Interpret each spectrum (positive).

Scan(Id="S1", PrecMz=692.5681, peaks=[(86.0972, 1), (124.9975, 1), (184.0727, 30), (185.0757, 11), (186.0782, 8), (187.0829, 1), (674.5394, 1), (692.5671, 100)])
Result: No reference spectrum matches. Formula candidates: C37H79N3O6P+ 0.14. Elutes at 5.5 min.

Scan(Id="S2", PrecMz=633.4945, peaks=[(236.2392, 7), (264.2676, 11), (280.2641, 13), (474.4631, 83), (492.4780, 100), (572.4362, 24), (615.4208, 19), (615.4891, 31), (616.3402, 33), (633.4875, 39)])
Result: Likely the lipid PE-Cer 32:1;O2 (C34H69N2O6P, [M+H]+). Estimated probability 0.78. Elutes at 5.2 min.
Peak assignments: m/z 236.2392 C16H30N+; m/z 264.2676 C18H34N+; m/z 280.2641 C18H34NO+; m/z 492.4780 C32H62NO2+; m/z 615.4891 C34H68N2O5P+ (loss of H2O)

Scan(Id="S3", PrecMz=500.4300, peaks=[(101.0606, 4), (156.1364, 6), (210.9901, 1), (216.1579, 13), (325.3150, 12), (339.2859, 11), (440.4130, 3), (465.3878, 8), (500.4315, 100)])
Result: Best ion formula, uncertain: C29H58NO5+. Elutes at 5.6 min.

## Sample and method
Species: Homo sapiens
Sample: clinical group: metabolic syndrome; time: visit 1; material: plasma
Dataset: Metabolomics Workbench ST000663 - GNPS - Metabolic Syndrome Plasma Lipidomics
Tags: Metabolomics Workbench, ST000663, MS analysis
